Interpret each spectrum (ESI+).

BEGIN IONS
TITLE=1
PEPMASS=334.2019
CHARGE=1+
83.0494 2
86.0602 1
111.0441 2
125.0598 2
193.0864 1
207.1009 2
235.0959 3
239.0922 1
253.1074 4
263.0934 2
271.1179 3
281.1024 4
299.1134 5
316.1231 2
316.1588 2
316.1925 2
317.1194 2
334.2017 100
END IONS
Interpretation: Best ion formula, uncertain: C19H28NO4+. This scan alone may not settle the call. Retention 213 s.
Fragment ions: 334.2017 C19H28NO4+ (precursor) | 235.0959 C13H15O4+ (loss of C6H13N) | 207.1009 C12H15O3+ | 193.0864 C11H13O3+ | 125.0598 C7H9O2+ | 111.0441 C6H7O2+ | 86.0602 C4H8NO+ | 83.0494 C5H7O+

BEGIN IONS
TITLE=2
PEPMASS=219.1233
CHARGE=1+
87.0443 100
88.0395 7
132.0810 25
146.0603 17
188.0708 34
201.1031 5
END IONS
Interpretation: Low-mass fragments fit 132.0810 C9H10N+, 87.0443 C4H7O2+. Retention 164 s.

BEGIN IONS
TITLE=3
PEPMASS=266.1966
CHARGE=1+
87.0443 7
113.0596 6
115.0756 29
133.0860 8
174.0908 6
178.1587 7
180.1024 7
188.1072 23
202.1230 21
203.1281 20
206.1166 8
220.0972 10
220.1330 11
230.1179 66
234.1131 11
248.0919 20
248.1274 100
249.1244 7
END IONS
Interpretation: Low-mass fragments fit 133.0860 C6H13O3+. Retention 195 s.

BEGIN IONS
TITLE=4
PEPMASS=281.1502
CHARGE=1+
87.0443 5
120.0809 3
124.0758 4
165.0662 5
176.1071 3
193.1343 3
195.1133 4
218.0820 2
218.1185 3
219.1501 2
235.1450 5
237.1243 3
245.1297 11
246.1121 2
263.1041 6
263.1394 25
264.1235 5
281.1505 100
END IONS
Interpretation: Best ion formula, uncertain: C14H21N2O4+. Retention 166 s.
Ranked candidates for C14H20N2O4 [M+H]+: CC(O)C1C(=O)N2C(C(=O)O)=C(C3CCCCN3)CC12, p=0.15 | CC(O)C1C(=O)N2C(C(=O)O)=C(C3CCNC3C)CC12, p=0.13 | CC1CC(C2=C(C(=O)O)N3C(=O)C(C(C)O)C3C2)CN1, p=0.09 | CC(O)C1C(=O)N2C(C(=O)O)=C(C3CCCNC3)CC12, p=0.05 | CNC1CCCC2C1=C(C(=O)O)N1C(=O)C(C(C)O)C21, p=0.03 | other, p=0.55
Fragment ions: 281.1505 C14H21N2O4+ (precursor) | 264.1235 C14H18NO4+ (loss of NH3) | 263.1394 C14H19N2O3+ (loss of H2O) | 246.1121 C14H16NO3+ (loss of H2O + NH3) | 237.1243 C12H17N2O3+ (loss of C2H4O) | 235.1450 C13H19N2O2+ (loss of CH2O2) | 219.1501 C13H19N2O+ (loss of CH2O3) | 218.1185 C13H16NO2+ (loss of CH5NO2) | 218.0820 C12H12NO3+ (loss of C2H9NO) | 195.1133 C10H15N2O2+ (loss of C4H6O2) | 193.1343 C11H17N2O+ (loss of C3H4O3) | 176.1071 C11H14NO+ | 165.0662 C8H9N2O2+ | 124.0758 C7H10NO+ | 120.0809 C8H10N+ | 87.0443 C4H7O2+

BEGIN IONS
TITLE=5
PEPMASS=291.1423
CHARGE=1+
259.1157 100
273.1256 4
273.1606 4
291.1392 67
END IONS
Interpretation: Precursor loses CH4O to 259.1157. Candidate ion formulas, none certain: C17H23O2S+ 0.39. Retention 163 s.

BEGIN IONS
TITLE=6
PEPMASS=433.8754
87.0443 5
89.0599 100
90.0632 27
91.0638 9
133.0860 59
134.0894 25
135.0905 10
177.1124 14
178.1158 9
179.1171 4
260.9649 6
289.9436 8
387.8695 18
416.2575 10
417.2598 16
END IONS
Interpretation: Precursor loses CH2O2 to 387.8695. Low-mass fragments fit 133.0860 C6H13O3+, 89.0599 C4H9O2+, 87.0443 C4H7O2+. Possible markers: 133.0860 (polyethylene glycol unit), 89.0599 (polyethylene glycol unit). Retention 231 s.

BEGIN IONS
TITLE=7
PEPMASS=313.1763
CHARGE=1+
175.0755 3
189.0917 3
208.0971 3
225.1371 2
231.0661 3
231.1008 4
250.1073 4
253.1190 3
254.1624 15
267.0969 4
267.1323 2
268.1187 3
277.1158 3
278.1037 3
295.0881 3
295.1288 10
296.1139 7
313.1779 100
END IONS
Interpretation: Best ion formula, uncertain: C15H25N2O5+. Retention 147 s.
Fragment ions: 313.1779 C15H25N2O5+ (precursor) | 268.1187 C13H18NO5+ (loss of C2H7N) | 254.1624 C13H22N2O3+• | 253.1190 C12H17N2O4+ (loss of C3H8O) | 250.1073 C13H16NO4+ (loss of C2H9NO) | 231.1008 C14H15O3+ (loss of CH10N2O2) | 225.1371 C12H19NO3+• | 208.0971 C11H14NO3+ | 189.0917 C12H13O2+

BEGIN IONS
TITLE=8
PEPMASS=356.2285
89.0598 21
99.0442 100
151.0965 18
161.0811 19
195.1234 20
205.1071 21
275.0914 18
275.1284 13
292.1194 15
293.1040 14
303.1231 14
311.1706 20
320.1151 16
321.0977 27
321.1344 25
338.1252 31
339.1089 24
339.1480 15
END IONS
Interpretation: Best ion formula, uncertain: C15H34NO8+. This spectrum alone may not be enough to confirm it. Some main peaks are unassigned, so the spectrum may be mixed. Retention 197 s.

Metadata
Source given for the study: environmental samples
MS platform: Q Exactive
Preparation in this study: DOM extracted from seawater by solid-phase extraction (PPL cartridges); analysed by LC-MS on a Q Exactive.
Method: Q Exactive LC-MS
Extract: solid-phase extraction (PPL)
Material: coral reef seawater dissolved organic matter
Setting: coral reef
Dataset: DOM - Curacao Coral Reef
Keywords: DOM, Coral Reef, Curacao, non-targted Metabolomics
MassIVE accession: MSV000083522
